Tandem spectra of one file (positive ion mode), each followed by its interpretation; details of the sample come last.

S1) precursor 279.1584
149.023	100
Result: Ion C16H23O4+, likely [M+H]+ of C16H22O4; structure open. Likely class: Benzene and substituted derivatives. (p = 0.77). Retention 4.9 min.
Structure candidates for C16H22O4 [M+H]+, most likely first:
- 0.27 Dibutyl phthalate, CCCCOC(=O)c1ccccc1C(=O)OCCCC
- 0.06 Diisobutyl phthalate, CC(C)COC(=O)c1ccccc1C(=O)OCC(C)C
- 0.05 Octyl hydrogen phthalate, CCCCCCCCOC(=O)c1ccccc1C(=O)O
- 0.62 something else

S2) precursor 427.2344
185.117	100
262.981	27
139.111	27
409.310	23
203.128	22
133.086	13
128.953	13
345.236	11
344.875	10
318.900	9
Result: By mass alone: 139.111 C9H15O+, 133.086 C6H13O3+. Formula: undetermined. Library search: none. Retention 5.0 min.

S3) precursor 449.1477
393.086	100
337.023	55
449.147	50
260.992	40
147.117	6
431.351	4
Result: Losses from the precursor: C4H8 to 393.086. By mass alone: 147.117 C11H15+. Formula candidates: C19H31O8P2+ 0.26; C24H27NaO5P+ 0.08. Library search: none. Retention 5.1 min.

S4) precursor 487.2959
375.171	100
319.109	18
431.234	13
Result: Losses from the precursor: C4H8 to 431.234. Main product ions: 431.234 C25H36O4P+, 375.171 C21H28O4P+, 319.109 C17H20O4P+. [M+H]+ of C29H43O4P; best candidate, uncertain: CC(C)(C)c1cc2c(c(C(C)(C)C)c1)OP(=O)(O)Oc1c(cc(C(C)(C)C)cc1C(C)(C)C)C2. Likely class: Organic phosphoric acids and derivatives. (p = 0.52). Retention 5.2 min.
Structure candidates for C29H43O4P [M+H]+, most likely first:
- 0.52 CC(C)(C)c1cc2c(c(C(C)(C)C)c1)OP(=O)(O)Oc1c(cc(C(C)(C)C)cc1C(C)(C)C)C2
- 0.48 something else

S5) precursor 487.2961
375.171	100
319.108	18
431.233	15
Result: Losses from the precursor: C4H8 to 431.233. Fragment formulas: 431.233 C25H36O4P+, 375.171 C21H28O4P+, 319.108 C17H20O4P+. [M+H]+ of C29H43O4P; best candidate, uncertain: CC(C)(C)c1cc2c(c(C(C)(C)C)c1)OP(=O)(O)Oc1c(cc(C(C)(C)C)cc1C(C)(C)C)C2. Likely class: Organic phosphoric acids and derivatives. (p = 0.54). Retention 5.3 min.
Structure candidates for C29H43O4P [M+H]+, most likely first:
- 0.54 CC(C)(C)c1cc2c(c(C(C)(C)C)c1)OP(=O)(O)Oc1c(cc(C(C)(C)C)cc1C(C)(C)C)C2
- 0.04 CC(C)(C)c1ccc2c(C(C)(C)C)c1Cc1c(C(C)(C)C)ccc(c1C(C)(C)C)OP(=O)(O)O2
- 0.04 COP1(=O)Oc2c(cc(C(C)(C)C)cc2C(C)(C)C)-c2cc(C(C)(C)C)cc(C(C)(C)C)c2O1
- 0.04 CC(C)(C)c1cc2c(c(C(C)(C)C)c1)Cc1c(cc(C(C)(C)C)cc1C(C)(C)C)OP(=O)(O)O2
- 0.34 something else

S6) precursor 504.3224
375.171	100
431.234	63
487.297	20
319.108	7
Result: Losses from the precursor: NH3 to 487.297. Peaks explained: 487.297 C29H44O4P+, 431.234 C25H36O4P+, 375.171 C21H28O4P+, 319.108 C17H20O4P+. Tentative composition C29H47NO4P+. (p = 0.59). Retention 5.3 min.
Structure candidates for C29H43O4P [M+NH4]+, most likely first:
- 0.47 CC(C)(C)c1cc2c(c(C(C)(C)C)c1)OP(=O)(O)Oc1c(cc(C(C)(C)C)cc1C(C)(C)C)C2
- 0.53 something else

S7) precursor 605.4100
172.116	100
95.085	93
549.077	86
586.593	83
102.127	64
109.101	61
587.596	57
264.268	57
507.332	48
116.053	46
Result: By mass alone: 109.101 C8H13+, 102.127 C6H16N+, 95.085 C7H11+. Formula: undetermined. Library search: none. Retention 5.4 min.

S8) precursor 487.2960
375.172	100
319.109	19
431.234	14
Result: Losses from the precursor: C4H8 to 431.234. Main product ions: 431.234 C25H36O4P+, 375.172 C21H28O4P+, 319.109 C17H20O4P+. [M+H]+ of C29H43O4P; best candidate, uncertain: CC(C)(C)c1cc2c(c(C(C)(C)C)c1)OP(=O)(O)Oc1c(cc(C(C)(C)C)cc1C(C)(C)C)C2. Likely class: Organic phosphoric acids and derivatives. (p = 0.54). Retention 5.5 min.
Structure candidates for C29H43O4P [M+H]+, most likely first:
- 0.54 CC(C)(C)c1cc2c(c(C(C)(C)C)c1)OP(=O)(O)Oc1c(cc(C(C)(C)C)cc1C(C)(C)C)C2
- 0.04 CC(C)(C)c1ccc2c(C(C)(C)C)c1Cc1c(C(C)(C)C)ccc(c1C(C)(C)C)OP(=O)(O)O2
- 0.04 COP1(=O)Oc2c(cc(C(C)(C)C)cc2C(C)(C)C)-c2cc(C(C)(C)C)cc(C(C)(C)C)c2O1
- 0.04 CC(C)(C)c1cc2c(c(C(C)(C)C)c1)Cc1c(cc(C(C)(C)C)cc1C(C)(C)C)OP(=O)(O)O2
- 0.34 something else

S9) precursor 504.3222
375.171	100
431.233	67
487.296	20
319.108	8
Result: Losses from the precursor: NH3 to 487.296. Assigned ions: 487.296 C29H44O4P+, 431.233 C25H36O4P+, 375.171 C21H28O4P+. Tentative composition C29H47NO4P+. (p = 0.59). Retention 5.5 min.
Structure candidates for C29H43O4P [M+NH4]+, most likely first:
- 0.47 CC(C)(C)c1cc2c(c(C(C)(C)C)c1)OP(=O)(O)Oc1c(cc(C(C)(C)C)cc1C(C)(C)C)C2
- 0.53 something else

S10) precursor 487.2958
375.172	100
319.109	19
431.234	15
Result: Losses from the precursor: C4H8 to 431.234. Fragment formulas: 431.234 C25H36O4P+, 375.172 C21H28O4P+, 319.109 C17H20O4P+. [M+H]+ of C29H43O4P; best candidate, uncertain: CC(C)(C)c1cc2c(c(C(C)(C)C)c1)OP(=O)(O)Oc1c(cc(C(C)(C)C)cc1C(C)(C)C)C2. Likely class: Organic phosphoric acids and derivatives. (p = 0.54). Retention 5.6 min.
Structure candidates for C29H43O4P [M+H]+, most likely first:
- 0.54 CC(C)(C)c1cc2c(c(C(C)(C)C)c1)OP(=O)(O)Oc1c(cc(C(C)(C)C)cc1C(C)(C)C)C2
- 0.04 CC(C)(C)c1ccc2c(C(C)(C)C)c1Cc1c(C(C)(C)C)ccc(c1C(C)(C)C)OP(=O)(O)O2
- 0.04 COP1(=O)Oc2c(cc(C(C)(C)C)cc2C(C)(C)C)-c2cc(C(C)(C)C)cc(C(C)(C)C)c2O1
- 0.04 CC(C)(C)c1cc2c(c(C(C)(C)C)c1)Cc1c(cc(C(C)(C)C)cc1C(C)(C)C)OP(=O)(O)O2
- 0.34 something else

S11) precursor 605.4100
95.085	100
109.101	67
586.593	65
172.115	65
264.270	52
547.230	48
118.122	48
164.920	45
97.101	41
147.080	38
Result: By mass alone: 118.122 C6H16NO+, 109.101 C8H13+, 97.101 C7H13+, 95.085 C7H11+. Formula: undetermined. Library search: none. Retention 5.7 min.

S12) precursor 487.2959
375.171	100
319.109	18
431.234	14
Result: Losses from the precursor: C4H8 to 431.234. Peaks explained: 431.234 C25H36O4P+, 375.171 C21H28O4P+, 319.109 C17H20O4P+. [M+H]+ of C29H43O4P; best candidate, uncertain: CC(C)(C)c1cc2c(c(C(C)(C)C)c1)OP(=O)(O)Oc1c(cc(C(C)(C)C)cc1C(C)(C)C)C2. Likely class: Organic phosphoric acids and derivatives. (p = 0.53). Retention 5.8 min.
Structure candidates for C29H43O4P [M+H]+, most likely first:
- 0.53 CC(C)(C)c1cc2c(c(C(C)(C)C)c1)OP(=O)(O)Oc1c(cc(C(C)(C)C)cc1C(C)(C)C)C2
- 0.04 CC(C)(C)c1ccc2c(C(C)(C)C)c1Cc1c(C(C)(C)C)ccc(c1C(C)(C)C)OP(=O)(O)O2
- 0.04 COP1(=O)Oc2c(cc(C(C)(C)C)cc2C(C)(C)C)-c2cc(C(C)(C)C)cc(C(C)(C)C)c2O1
- 0.04 CC(C)(C)c1cc2c(c(C(C)(C)C)c1)Cc1c(cc(C(C)(C)C)cc1C(C)(C)C)OP(=O)(O)O2
- 0.35 something else

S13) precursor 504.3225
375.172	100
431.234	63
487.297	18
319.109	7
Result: Losses from the precursor: NH3 to 487.297. Main product ions: 487.297 C29H44O4P+, 431.234 C25H36O4P+, 375.172 C21H28O4P+, 319.109 C17H20O4P+. Tentative composition C29H47NO4P+. (p = 0.59). Retention 5.8 min.
Structure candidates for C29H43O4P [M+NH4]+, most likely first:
- 0.47 CC(C)(C)c1cc2c(c(C(C)(C)C)c1)OP(=O)(O)Oc1c(cc(C(C)(C)C)cc1C(C)(C)C)C2
- 0.53 something else

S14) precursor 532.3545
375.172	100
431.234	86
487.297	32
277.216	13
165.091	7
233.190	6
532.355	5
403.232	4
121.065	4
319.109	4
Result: Losses from the precursor: C2H7N to 487.297. By mass alone: 165.091 C10H13O2+. Formula candidates: C30H50N3O3S+ 0.17. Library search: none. Retention 5.9 min.

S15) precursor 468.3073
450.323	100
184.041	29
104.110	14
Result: The ion is C22H47NO7P+. This scan alone may not settle the call. Some main peaks are unassigned, so the spectrum may be mixed. Retention 6.1 min.

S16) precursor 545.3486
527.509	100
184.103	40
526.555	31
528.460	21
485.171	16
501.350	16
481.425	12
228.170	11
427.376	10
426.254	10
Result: Tentative composition C31H50N2O4P+. This ion alone may not settle the call. Some main peaks are unassigned, so the spectrum may be mixed. Retention 6.2 min.

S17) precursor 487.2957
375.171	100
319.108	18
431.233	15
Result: Losses from the precursor: C4H8 to 431.233. Main product ions: 431.233 C25H36O4P+, 375.171 C21H28O4P+, 319.108 C17H20O4P+. [M+H]+ of C29H43O4P; best candidate, uncertain: CC(C)(C)c1cc2c(c(C(C)(C)C)c1)OP(=O)(O)Oc1c(cc(C(C)(C)C)cc1C(C)(C)C)C2. Likely class: Organic phosphoric acids and derivatives. (p = 0.54). Retention 6.2 min.
Structure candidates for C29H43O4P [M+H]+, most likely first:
- 0.54 CC(C)(C)c1cc2c(c(C(C)(C)C)c1)OP(=O)(O)Oc1c(cc(C(C)(C)C)cc1C(C)(C)C)C2
- 0.04 CC(C)(C)c1ccc2c(C(C)(C)C)c1Cc1c(C(C)(C)C)ccc(c1C(C)(C)C)OP(=O)(O)O2
- 0.04 COP1(=O)Oc2c(cc(C(C)(C)C)cc2C(C)(C)C)-c2cc(C(C)(C)C)cc(C(C)(C)C)c2O1
- 0.04 CC(C)(C)c1cc2c(c(C(C)(C)C)c1)Cc1c(cc(C(C)(C)C)cc1C(C)(C)C)OP(=O)(O)O2
- 0.34 something else

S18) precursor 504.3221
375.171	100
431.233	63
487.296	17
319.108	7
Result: Losses from the precursor: NH3 to 487.296. Assigned ions: 431.233 C25H36O4P+, 375.171 C21H28O4P+. Tentative composition C29H47NO4P+. (p = 0.59). Retention 6.2 min.
Structure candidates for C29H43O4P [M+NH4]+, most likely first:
- 0.47 CC(C)(C)c1cc2c(c(C(C)(C)C)c1)OP(=O)(O)Oc1c(cc(C(C)(C)C)cc1C(C)(C)C)C2
- 0.53 something else

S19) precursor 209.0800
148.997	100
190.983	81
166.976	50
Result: Likely calcium adduct ion: CaC5H17N2O4+. (p = 0.72). Retention 6.2 min.

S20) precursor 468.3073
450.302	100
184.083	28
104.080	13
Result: The ion is C22H47NO7P+. This scan alone may not settle the call. Retention 6.3 min.

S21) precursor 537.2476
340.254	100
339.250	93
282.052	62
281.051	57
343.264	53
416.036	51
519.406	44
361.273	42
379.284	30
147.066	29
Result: By mass alone: 147.066 C7H7N4+. Formula: undetermined. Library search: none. Retention 6.3 min.

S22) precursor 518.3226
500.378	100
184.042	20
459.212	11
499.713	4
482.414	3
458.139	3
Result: The ion is C26H49NO7P+. This scan alone may not settle the call. Some main peaks are unassigned, so the spectrum may be mixed. Retention 6.4 min.

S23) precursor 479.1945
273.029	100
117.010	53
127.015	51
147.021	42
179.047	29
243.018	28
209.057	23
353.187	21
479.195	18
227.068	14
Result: Ion C21H37O8P2+, likely [M+H]+ of C21H36O8P2; structure open. (p = 0.81). Retention 6.4 min.
Structure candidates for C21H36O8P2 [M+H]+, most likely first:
- 0.13 COP(=O)(OC)OCC1(CO)COP(Oc2ccc(C(C)(C)C)cc2C(C)(C)C)OC1 (in silico)
- 0.87 something else

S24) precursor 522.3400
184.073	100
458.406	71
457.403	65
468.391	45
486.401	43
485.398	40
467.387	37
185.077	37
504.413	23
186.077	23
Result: Formula: undetermined. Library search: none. Retention 6.6 min.

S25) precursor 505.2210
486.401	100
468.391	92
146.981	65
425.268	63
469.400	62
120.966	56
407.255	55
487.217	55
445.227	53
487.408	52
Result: Formula: undetermined. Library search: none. Retention 6.7 min.

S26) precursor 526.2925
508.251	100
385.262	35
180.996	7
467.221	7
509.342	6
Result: Tentative composition C27H45NO7P+. This scan alone may not settle the call. Retention 6.7 min.

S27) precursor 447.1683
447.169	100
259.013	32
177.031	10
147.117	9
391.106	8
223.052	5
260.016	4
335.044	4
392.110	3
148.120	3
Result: Losses from the precursor: C4H8 to 391.106. By mass alone: 147.117 C11H15+. Formula: undetermined. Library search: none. Retention 6.7 min.

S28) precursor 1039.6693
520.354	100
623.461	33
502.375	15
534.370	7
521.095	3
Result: Tentative composition C52H101N2O14P2+. This scan alone may not settle the call. Some main peaks are unassigned, so the spectrum may be mixed. Retention 6.8 min.

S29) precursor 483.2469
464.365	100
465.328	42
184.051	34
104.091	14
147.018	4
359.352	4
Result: Tentative composition C23H41NaO7P+. This ion alone may not settle the call. Some main peaks are unassigned, so the spectrum may be mixed. Retention 6.8 min.

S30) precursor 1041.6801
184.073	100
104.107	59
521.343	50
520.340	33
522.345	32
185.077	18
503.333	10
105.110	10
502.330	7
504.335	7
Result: Tentative composition C52H101N2O14P2+. What was isolated is the M+2 isotope of that ion. (p = 0.54). Retention 6.8 min.

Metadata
Species: Homo sapiens
MS platform: LTQ Velos ETD
Material: blood plasma
Clinical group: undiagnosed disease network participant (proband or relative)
Method: LC-MS/MS lipidomics, positive mode
Project: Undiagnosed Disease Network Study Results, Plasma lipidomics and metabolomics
